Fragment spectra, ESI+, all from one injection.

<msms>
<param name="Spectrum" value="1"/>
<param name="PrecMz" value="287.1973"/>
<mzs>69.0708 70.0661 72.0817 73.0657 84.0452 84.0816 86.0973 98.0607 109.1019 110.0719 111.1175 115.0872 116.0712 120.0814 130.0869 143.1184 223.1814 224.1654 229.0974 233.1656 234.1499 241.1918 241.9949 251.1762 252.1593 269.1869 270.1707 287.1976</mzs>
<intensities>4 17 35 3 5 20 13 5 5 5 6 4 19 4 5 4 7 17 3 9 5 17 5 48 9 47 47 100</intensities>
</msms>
A weak lead: FA 10:2;O3 amide of putrescine, C14H26N2O4, [M+H]+. Confidence 0.74. Retention time: 543 s.
Peak assignments: m/z 287.1976 precursor; m/z 270.1707 C14H24NO4+ loss of NH3; m/z 269.1869 C14H25N2O3+ loss of H2O; m/z 251.1762 C14H23N2O2+ loss of 2 H2O; m/z 241.1918 C13H25N2O2+ loss of CH2O2; m/z 234.1499 C14H20NO2+ loss of 2 H2O + NH3; m/z 233.1656 C14H21N2O+ loss of 3 H2O; m/z 224.1654 C13H22NO2+ loss of CH5NO2; m/z 223.1814 C13H23N2O+ loss of CH2O2 + H2O; m/z 143.1184 C7H15N2O+ loss of C7H12O3; m/z 130.0869 C6H12NO2+ loss of C8H15NO2; m/z 120.0814 C8H10N+ loss of C6H17NO4; m/z 116.0712 C5H10NO2+ loss of C9H17NO2; m/z 115.0872 C5H11N2O+ loss of C9H16O3; m/z 111.1175 C8H15+ loss of C6H12N2O4; m/z 109.1019 C8H13+ loss of C6H14N2O4; m/z 98.0607 C5H8NO+ loss of C9H19NO3; m/z 86.0973 C5H12N+; m/z 84.0816 C5H10N+; m/z 84.0452 C4H6NO+; m/z 73.0657 C4H9O+; m/z 72.0817 C4H10N+; m/z 70.0661 C4H8N+; m/z 69.0708 C5H9+

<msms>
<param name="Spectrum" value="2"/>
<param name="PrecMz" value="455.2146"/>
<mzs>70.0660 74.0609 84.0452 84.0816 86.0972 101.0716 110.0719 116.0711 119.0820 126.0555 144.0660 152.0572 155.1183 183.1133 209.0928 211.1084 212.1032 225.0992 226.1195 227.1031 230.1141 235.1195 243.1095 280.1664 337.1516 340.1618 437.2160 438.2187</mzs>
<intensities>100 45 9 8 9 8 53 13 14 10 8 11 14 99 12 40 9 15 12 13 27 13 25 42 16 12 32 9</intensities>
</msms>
Ion formula probably C20H31N4O8+. Another ion of the same compound would help confirm this. Confidence 0.72. Retention time: 544 s.
Peak assignments: m/z 337.1516 C15H21N4O5+ loss of C5H10O3; m/z 280.1664 C14H22N3O3+ loss of C6H9NO5; m/z 230.1141 C9H16N3O4+; m/z 227.1031 C10H15N2O4+; m/z 226.1195 C10H16N3O3+; m/z 212.1032 C9H14N3O3+; m/z 211.1084 C10H15N2O3+; m/z 209.0928 C10H13N2O3+; m/z 183.1133 C9H15N2O2+; m/z 155.1183 C8H15N2O+; m/z 144.0660 C6H10NO3+; m/z 126.0555 C6H8NO2+; m/z 119.0820 C4H11N2O2+; m/z 116.0711 C5H10NO2+; m/z 110.0719 C5H8N3+; m/z 101.0716 C4H9N2O+; m/z 86.0972 C5H12N+; m/z 84.0816 C5H10N+; m/z 84.0452 C4H6NO+; m/z 74.0609 C3H8NO+; m/z 70.0660 C4H8N+

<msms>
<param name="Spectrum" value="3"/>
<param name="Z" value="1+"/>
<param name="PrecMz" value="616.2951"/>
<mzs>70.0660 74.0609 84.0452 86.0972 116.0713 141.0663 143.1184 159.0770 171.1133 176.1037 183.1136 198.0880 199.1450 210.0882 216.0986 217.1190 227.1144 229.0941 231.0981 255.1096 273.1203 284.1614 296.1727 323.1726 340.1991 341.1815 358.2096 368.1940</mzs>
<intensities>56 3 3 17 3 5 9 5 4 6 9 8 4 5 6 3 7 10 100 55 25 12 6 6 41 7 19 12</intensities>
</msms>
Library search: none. Formula: undetermined. Small ions: 159.0770 C6H11N2O3+, 141.0663 C6H9N2O2+, 86.0972 C5H12N+, 70.0660 C4H8N+. Possible markers: 86.0972 (leucine or isoleucine immonium), 70.0660 (proline immonium). Retention time: 539 s.

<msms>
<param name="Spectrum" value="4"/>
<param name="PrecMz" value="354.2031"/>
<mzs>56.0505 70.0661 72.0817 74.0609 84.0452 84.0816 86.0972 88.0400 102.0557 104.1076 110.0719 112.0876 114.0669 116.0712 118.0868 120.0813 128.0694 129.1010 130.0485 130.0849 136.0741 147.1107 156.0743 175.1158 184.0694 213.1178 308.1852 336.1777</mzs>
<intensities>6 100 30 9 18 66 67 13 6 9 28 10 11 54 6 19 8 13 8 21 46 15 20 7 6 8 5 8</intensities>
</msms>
Ion formula probably C17H28N3O5+. The call may need more than this one scan. Confidence 0.59. Retention time: 538 s.
Peak assignments: m/z 120.0813 C8H10N+; m/z 118.0868 C5H12NO2+; m/z 116.0712 C5H10NO2+; m/z 114.0669 C4H8N3O+; m/z 112.0876 C5H10N3+; m/z 110.0719 C5H8N3+; m/z 104.1076 C5H14NO+; m/z 102.0557 C4H8NO2+; m/z 88.0400 C3H6NO2+; m/z 86.0972 C5H12N+; m/z 84.0816 C5H10N+; m/z 84.0452 C4H6NO+; m/z 74.0609 C3H8NO+; m/z 72.0817 C4H10N+; m/z 70.0661 C4H8N+; m/z 56.0505 C3H6N+

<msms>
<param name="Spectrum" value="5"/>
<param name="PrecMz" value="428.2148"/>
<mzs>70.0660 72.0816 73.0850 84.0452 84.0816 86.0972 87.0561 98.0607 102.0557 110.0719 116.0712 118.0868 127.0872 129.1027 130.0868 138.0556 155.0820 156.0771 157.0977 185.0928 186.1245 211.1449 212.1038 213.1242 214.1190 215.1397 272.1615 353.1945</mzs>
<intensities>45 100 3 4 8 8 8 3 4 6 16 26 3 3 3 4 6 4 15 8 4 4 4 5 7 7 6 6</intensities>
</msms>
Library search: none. Formula candidates: C18H30N5O7+ (score 0.16, explains 96%). Small ions: 118.0868 C5H12NO2+, 116.0712 C5H10NO2+, 110.0719 C5H8N3+, 87.0561 C3H7N2O+, 86.0972 C5H12N+, 84.0816 C5H10N+, 72.0816 C4H10N+, 70.0660 C4H8N+. Possible markers: 70.0660 (proline immonium). Retention time: 544 s.

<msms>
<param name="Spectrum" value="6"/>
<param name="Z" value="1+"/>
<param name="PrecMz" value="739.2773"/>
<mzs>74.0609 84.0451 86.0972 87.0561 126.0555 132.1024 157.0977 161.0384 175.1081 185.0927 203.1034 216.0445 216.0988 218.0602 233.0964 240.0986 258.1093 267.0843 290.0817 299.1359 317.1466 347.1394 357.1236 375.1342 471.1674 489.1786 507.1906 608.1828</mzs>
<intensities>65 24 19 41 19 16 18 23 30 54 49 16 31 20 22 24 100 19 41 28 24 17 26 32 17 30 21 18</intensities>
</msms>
C27H47N8O12S2+; most likely C27H46N8O12S2 as [M+H]+. No structure assigned. Confidence 0.73. Retention time: 541 s.
Peak assignments: m/z 608.1828 C21H34N7O10S2+ loss of C6H13NO2; m/z 258.1093 C10H16N3O5+; m/z 240.0986 C10H14N3O4+; m/z 216.0988 C8H14N3O4+; m/z 203.1034 C8H15N2O4+; m/z 185.0927 C8H13N2O3+; m/z 175.1081 C7H15N2O3+; m/z 161.0384 C5H9N2O2S+; m/z 157.0977 C7H13N2O2+; m/z 132.1024 C6H14NO2+; m/z 126.0555 C6H8NO2+; m/z 87.0561 C3H7N2O+; m/z 86.0972 C5H12N+; m/z 84.0451 C4H6NO+; m/z 74.0609 C3H8NO+

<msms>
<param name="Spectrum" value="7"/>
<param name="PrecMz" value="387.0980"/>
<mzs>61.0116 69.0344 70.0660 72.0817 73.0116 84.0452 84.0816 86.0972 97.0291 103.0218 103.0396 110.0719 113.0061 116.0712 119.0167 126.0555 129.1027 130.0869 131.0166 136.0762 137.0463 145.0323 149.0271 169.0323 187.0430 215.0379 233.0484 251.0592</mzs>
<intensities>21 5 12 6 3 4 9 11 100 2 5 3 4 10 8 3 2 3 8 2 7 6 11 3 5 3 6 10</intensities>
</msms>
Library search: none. Formula candidates: C14H19N4O7S+ (score 0.39, explains 100%). Small ions: 116.0712 C5H10NO2+, 97.0291 C5H5O2+, 86.0972 C5H12N+, 84.0816 C5H10N+, 72.0817 C4H10N+, 70.0660 C4H8N+. Retention time: 539 s.

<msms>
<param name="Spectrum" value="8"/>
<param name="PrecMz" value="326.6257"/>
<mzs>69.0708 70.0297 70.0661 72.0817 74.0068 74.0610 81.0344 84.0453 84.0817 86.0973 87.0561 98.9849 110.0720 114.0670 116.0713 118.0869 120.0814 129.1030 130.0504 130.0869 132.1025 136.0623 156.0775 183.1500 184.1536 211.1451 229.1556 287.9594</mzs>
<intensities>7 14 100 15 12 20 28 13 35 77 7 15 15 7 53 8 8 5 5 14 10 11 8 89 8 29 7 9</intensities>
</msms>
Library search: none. Formula: undetermined. Small ions: 120.0814 C8H10N+, 118.0869 C5H12NO2+, 116.0713 C5H10NO2+, 110.0720 C5H8N3+, 87.0561 C3H7N2O+, 86.0973 C5H12N+, 84.0817 C5H10N+, 84.0453 C4H6NO+, 81.0344 C5H5O+, 74.0610 C3H8NO+, 72.0817 C4H10N+, 70.0661 C4H8N+, 70.0297 C3H4NO+, 69.0708 C5H9+. Possible markers: 110.0720 (histidine immonium), 84.0817 (lysine or pipecolate immonium), 70.0661 (proline immonium). Retention time: 544 s.

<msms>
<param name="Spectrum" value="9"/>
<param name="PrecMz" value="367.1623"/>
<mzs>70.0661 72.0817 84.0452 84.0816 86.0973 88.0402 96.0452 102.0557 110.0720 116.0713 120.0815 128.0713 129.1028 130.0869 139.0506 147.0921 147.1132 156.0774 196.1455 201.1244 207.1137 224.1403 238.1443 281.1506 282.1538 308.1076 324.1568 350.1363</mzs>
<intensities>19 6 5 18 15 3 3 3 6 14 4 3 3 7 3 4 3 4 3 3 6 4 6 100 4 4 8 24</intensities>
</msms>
Ion formula probably C16H23N4O6+. Confidence 0.81. Retention time: 541 s.
Peak assignments: m/z 350.1363 C16H20N3O6+ loss of NH3; m/z 324.1568 C15H22N3O5+ loss of HNCO; m/z 281.1506 C14H21N2O4+ loss of C2H2N2O2; m/z 238.1443 C13H20NO3+ loss of C3H3N3O3; m/z 224.1403 C11H18N3O2+ loss of C5H5NO4; m/z 207.1137 C11H15N2O2+ loss of C5H8N2O4; m/z 147.0921 C9H11N2+; m/z 130.0869 C6H12NO2+; m/z 116.0713 C5H10NO2+; m/z 110.0720 C5H8N3+; m/z 86.0973 C5H12N+; m/z 84.0816 C5H10N+; m/z 84.0452 C4H6NO+; m/z 72.0817 C4H10N+; m/z 70.0661 C4H8N+

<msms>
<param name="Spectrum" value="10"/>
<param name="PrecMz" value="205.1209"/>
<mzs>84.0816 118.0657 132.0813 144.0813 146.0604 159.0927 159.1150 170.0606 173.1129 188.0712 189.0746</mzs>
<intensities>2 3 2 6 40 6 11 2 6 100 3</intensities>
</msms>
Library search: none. Formula: undetermined. Mass differences fit CH2O2 to 159.1150. Small ions: 159.0927 C10H11N2+, 144.0813 C10H10N+. Retention time: 540 s.

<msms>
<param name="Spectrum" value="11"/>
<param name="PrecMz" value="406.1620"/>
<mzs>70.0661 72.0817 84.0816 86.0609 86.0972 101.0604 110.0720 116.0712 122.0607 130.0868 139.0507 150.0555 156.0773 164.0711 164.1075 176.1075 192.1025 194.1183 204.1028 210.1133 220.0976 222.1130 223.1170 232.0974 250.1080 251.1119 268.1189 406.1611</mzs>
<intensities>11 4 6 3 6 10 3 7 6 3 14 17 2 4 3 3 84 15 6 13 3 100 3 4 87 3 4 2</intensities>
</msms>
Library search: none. Formula candidates: C19H24N3O7+ (score 0.62, explains 100%). The first would be C19H23N3O7 as [M+H]+. Under C19H24N3O7+: main product ions: 250.1080 C13H16NO4+, 232.0974 C13H14NO3+, 222.1130 C12H16NO3+, 210.1133 C11H16NO3+, 204.1028 C12H14NO2+, 194.1183 C11H16NO2+, 192.1025 C11H14NO2+, 164.0711 C9H10NO2+, 150.0555 C8H8NO2+, 139.0507 C6H7N2O2+, 122.0607 C7H8NO+, 116.0712 C5H10NO2+, 101.0604 C5H9O2+, 86.0972 C5H12N+, 84.0816 C5H10N+, 72.0817 C4H10N+, 70.0661 C4H8N+. Retention time: 539 s.

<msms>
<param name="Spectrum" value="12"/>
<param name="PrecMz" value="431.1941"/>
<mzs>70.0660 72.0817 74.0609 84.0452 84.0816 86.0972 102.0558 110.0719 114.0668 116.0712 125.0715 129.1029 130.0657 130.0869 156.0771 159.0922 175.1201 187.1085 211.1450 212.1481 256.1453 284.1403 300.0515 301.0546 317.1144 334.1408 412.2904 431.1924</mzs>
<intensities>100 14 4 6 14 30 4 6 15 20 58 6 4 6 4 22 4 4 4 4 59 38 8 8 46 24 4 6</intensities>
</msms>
Ion formula probably C21H27N4O6+. Confidence 0.51. Retention time: 542 s.
Peak assignments: m/z 431.1924 precursor; m/z 334.1408 C16H20N3O5+ loss of C5H7NO; m/z 317.1144 C16H17N2O5+ loss of C5H10N2O; m/z 300.0515 C15H10NO6+ loss of C6H17N3; m/z 284.1403 C16H18N3O2+ loss of C5H9NO4; m/z 256.1453 C15H18N3O+ loss of C6H9NO5; m/z 159.0922 C10H11N2+; m/z 130.0869 C6H12NO2+; m/z 130.0657 C9H8N+; m/z 129.1029 C6H13N2O+; m/z 125.0715 C6H9N2O+; m/z 116.0712 C5H10NO2+; m/z 114.0668 C4H8N3O+; m/z 110.0719 C5H8N3+; m/z 86.0972 C5H12N+; m/z 84.0816 C5H10N+; m/z 84.0452 C4H6NO+; m/z 74.0609 C3H8NO+; m/z 72.0817 C4H10N+; m/z 70.0660 C4H8N+

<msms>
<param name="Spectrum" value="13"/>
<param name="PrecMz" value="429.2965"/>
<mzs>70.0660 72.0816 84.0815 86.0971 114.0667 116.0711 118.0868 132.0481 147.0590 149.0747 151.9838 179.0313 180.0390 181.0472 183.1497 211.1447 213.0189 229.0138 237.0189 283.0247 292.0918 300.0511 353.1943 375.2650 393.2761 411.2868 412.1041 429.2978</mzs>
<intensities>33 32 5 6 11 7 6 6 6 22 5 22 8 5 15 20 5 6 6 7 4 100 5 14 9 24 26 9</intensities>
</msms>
C22H41N2O6+; most likely C22H40N2O6 as [M+H]+. No structure assigned. A better scan would help confirm this. Confidence 0.85. Retention time: 544 s.
Peak assignments: m/z 429.2978 precursor; m/z 411.2868 C22H39N2O5+ loss of H2O; m/z 393.2761 C22H37N2O4+ loss of 2 H2O; m/z 375.2650 C22H35N2O3+ loss of 3 H2O; m/z 211.1447 C11H19N2O2+; m/z 183.1497 C10H19N2O+; m/z 181.0472 C4H9N2O6+; m/z 179.0313 C4H7N2O6+; m/z 118.0868 C5H12NO2+; m/z 116.0711 C5H10NO2+; m/z 86.0971 C5H12N+; m/z 84.0815 C5H10N+; m/z 72.0816 C4H10N+; m/z 70.0660 C4H8N+

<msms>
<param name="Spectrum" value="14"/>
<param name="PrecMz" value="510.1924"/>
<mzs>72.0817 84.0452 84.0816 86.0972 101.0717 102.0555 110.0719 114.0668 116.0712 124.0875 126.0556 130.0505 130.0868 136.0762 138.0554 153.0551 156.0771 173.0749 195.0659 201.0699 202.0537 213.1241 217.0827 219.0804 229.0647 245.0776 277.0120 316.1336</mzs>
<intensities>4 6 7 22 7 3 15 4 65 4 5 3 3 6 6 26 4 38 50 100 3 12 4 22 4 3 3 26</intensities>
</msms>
C22H29N4O10+; most likely C22H28N4O10 as [M+H]+. No structure assigned. What was isolated is the M+1 isotope of that ion. Confidence 0.87. Retention time: 542 s.

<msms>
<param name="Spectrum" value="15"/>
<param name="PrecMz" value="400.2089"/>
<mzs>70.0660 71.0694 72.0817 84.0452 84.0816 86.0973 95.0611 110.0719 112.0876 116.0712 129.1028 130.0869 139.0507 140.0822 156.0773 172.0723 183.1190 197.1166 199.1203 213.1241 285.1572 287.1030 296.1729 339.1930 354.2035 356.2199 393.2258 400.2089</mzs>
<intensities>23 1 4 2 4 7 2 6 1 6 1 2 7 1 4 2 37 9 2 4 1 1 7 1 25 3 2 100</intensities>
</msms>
Ion formula probably C18H30N3O7+. Another ion of the same compound would help confirm this. Confidence 0.78. Retention time: 539 s.
Peak assignments: m/z 400.2089 precursor; m/z 356.2199 C17H30N3O5+ loss of CO2; m/z 354.2035 C17H28N3O5+ loss of CH2O2; m/z 296.1729 C12H26NO7+ loss of C6H4N2; m/z 213.1241 C10H17N2O3+ loss of C8H13NO4; m/z 197.1166 C9H15N3O2+•; m/z 172.0723 C6H10N3O3+; m/z 156.0773 C6H10N3O2+; m/z 139.0507 C6H7N2O2+; m/z 130.0869 C6H12NO2+; m/z 116.0712 C5H10NO2+; m/z 110.0719 C5H8N3+; m/z 95.0611 C5H7N2+; m/z 86.0973 C5H12N+; m/z 84.0816 C5H10N+; m/z 84.0452 C4H6NO+; m/z 72.0817 C4H10N+; m/z 70.0660 C4H8N+

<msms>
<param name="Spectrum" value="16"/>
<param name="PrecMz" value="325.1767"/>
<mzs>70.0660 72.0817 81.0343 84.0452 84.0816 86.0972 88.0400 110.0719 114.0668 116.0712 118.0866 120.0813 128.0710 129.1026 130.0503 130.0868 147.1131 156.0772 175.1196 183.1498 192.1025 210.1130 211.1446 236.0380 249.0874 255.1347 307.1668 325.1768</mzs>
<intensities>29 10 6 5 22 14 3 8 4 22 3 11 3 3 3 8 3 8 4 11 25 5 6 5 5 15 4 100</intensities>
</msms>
Ion formula probably C16H25N2O5+. The call may need more than this one scan. Confidence 0.73. Retention time: 542 s.
Peak assignments: m/z 325.1768 precursor; m/z 307.1668 C16H23N2O4+ loss of H2O; m/z 255.1347 C12H19N2O4+ loss of C4H6O; m/z 211.1446 C11H19N2O2+ loss of C5H6O3; m/z 210.1130 C11H16NO3+ loss of C5H9NO2; m/z 192.1025 C11H14NO2+ loss of C5H11NO3; m/z 183.1498 C10H19N2O+ loss of C6H6O4; m/z 147.1131 C6H15N2O2+ loss of C10H10O3; m/z 130.0868 C6H12NO2+ loss of C10H13NO3; m/z 130.0503 C5H8NO3+ loss of C11H17NO2; m/z 129.1026 C6H13N2O+ loss of C10H12O4; m/z 128.0710 C6H10NO2+ loss of C10H15NO3; m/z 120.0813 C8H10N+; m/z 118.0866 C5H12NO2+; m/z 116.0712 C5H10NO2+; m/z 88.0400 C3H6NO2+; m/z 86.0972 C5H12N+; m/z 84.0816 C5H10N+; m/z 84.0452 C4H6NO+; m/z 81.0343 C5H5O+; m/z 72.0817 C4H10N+; m/z 70.0660 C4H8N+

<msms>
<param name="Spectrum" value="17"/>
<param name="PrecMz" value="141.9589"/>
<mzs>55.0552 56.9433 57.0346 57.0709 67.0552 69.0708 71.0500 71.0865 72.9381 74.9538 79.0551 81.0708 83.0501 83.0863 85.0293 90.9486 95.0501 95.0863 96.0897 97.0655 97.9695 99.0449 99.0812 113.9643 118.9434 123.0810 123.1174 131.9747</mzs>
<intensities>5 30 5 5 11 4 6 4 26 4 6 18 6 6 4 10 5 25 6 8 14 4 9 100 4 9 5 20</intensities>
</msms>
Probably not a sample metabolite as such: iron adduct ion, FeC3H4NO2+. Confidence 0.97. Retention time: 544 s.

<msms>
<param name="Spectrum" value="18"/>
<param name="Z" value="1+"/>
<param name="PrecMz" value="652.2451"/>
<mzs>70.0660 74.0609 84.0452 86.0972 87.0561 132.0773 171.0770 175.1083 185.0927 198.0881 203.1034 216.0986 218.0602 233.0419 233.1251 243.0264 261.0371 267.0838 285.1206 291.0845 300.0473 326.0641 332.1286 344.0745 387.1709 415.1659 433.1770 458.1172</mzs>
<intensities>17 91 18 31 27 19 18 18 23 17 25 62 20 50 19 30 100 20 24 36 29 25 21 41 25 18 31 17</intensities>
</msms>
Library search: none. Formula: undetermined. Small ions: 171.0770 C7H11N2O3+, 87.0561 C3H7N2O+, 86.0972 C5H12N+, 84.0452 C4H6NO+, 74.0609 C3H8NO+, 70.0660 C4H8N+. Possible markers: 84.0452 (glutamate or glutamine fragment), 70.0660 (proline immonium). Retention time: 542 s.

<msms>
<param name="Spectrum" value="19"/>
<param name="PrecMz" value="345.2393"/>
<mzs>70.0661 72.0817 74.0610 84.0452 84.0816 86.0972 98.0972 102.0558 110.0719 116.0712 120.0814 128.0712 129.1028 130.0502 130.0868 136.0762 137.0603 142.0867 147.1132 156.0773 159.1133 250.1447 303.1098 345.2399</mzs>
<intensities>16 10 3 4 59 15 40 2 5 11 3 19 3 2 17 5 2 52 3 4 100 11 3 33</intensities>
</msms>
C17H33N2O5+; most likely C17H32N2O5 as [M+H]+. No structure assigned. A better scan would help confirm this. Confidence 0.75. Retention time: 539 s.
Peak assignments: m/z 345.2399 precursor; m/z 250.1447 C14H20NO3+ loss of C3H13NO2; m/z 159.1133 C7H15N2O2+ loss of C10H18O3; m/z 142.0867 C7H12NO2+; m/z 136.0762 C8H10NO+; m/z 130.0868 C6H12NO2+; m/z 128.0712 C6H10NO2+; m/z 116.0712 C5H10NO2+; m/z 98.0972 C6H12N+; m/z 86.0972 C5H12N+; m/z 84.0816 C5H10N+; m/z 72.0817 C4H10N+; m/z 70.0661 C4H8N+

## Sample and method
Organism or sample type: Mus musculus
Acquired on: Q-Exactive
Study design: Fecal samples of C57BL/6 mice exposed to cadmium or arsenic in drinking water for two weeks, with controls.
Sample: medium: drinking water; material: feces; method: nanoLC Q-Exactive positive DDA; time: 2 weeks exposure; strain: C57BL/6
Study: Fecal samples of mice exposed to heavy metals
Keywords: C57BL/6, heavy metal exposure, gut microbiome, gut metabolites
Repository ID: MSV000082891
